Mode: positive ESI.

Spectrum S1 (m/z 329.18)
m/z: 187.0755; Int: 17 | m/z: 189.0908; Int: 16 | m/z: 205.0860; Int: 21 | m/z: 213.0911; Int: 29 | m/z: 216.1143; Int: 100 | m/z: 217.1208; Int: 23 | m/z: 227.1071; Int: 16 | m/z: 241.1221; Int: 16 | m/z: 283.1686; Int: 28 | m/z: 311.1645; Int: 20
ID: Unknown. Observed at 3.7 min.

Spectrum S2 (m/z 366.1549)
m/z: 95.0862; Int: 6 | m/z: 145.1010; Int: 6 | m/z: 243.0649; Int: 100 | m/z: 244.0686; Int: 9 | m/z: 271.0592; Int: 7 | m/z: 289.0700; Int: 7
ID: By mass alone: 95.0862 C7H11+. Observed at 3.8 min.

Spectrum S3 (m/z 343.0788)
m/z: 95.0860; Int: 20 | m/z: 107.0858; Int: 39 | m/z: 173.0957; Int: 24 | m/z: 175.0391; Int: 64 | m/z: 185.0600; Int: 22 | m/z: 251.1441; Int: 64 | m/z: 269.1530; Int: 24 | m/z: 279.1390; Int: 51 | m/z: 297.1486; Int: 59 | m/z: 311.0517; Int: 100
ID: By mass alone: 107.0858 C8H11+, 95.0860 C7H11+. Observed at 3.8 min.

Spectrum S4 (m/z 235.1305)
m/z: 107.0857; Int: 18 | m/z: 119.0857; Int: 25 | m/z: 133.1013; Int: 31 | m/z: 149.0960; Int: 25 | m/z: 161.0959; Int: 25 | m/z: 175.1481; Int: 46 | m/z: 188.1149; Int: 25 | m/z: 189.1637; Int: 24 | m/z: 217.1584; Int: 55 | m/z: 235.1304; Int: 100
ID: By mass alone: 107.0857 C8H11+. Observed at 3.8 min.

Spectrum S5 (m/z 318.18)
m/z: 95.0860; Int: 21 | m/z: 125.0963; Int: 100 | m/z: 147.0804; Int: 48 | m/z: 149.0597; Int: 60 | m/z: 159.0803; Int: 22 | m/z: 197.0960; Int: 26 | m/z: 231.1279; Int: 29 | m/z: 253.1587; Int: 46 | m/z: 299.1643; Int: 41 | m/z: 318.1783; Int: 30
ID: Ion formula probably C19H25O4+. The selected precursor is its M+1 isotope peak. Confidence 0.63. Observed at 3.9 min.

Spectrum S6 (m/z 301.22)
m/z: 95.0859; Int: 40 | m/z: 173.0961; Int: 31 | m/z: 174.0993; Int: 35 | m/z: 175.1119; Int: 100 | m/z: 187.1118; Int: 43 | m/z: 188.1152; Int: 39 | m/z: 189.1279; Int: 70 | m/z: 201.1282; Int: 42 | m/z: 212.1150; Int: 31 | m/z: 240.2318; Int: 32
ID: By mass alone: 95.0859 C7H11+. Observed at 3.9 min.

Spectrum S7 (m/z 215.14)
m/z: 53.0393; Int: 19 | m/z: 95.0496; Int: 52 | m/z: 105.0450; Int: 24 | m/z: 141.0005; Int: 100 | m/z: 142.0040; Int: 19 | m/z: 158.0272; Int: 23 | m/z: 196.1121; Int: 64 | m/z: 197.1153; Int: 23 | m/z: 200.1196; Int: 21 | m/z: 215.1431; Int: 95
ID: By mass alone: 95.0496 C6H7O+, 53.0393 C4H5+. Observed at 3.9 min.

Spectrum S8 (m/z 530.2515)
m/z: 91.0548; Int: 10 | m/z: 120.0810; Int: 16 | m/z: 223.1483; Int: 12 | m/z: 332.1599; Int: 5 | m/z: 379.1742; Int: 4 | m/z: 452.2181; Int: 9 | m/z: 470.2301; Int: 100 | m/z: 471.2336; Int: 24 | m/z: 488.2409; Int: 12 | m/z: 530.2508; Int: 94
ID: By mass alone: 120.0810 C8H10N+, 91.0548 C7H7+. Often a marker: 120.0810 (phenylalanine immonium); isomers are possible. Observed at 4.0 min.

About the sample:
Species: Euphorbiaceae
Instrument: Q-Exactive Plus
Preparation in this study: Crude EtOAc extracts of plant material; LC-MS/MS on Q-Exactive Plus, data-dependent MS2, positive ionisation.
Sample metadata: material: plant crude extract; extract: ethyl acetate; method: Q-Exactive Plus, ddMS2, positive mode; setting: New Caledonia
Study: New Caledonian Euphorbiaceae part2
MassIVE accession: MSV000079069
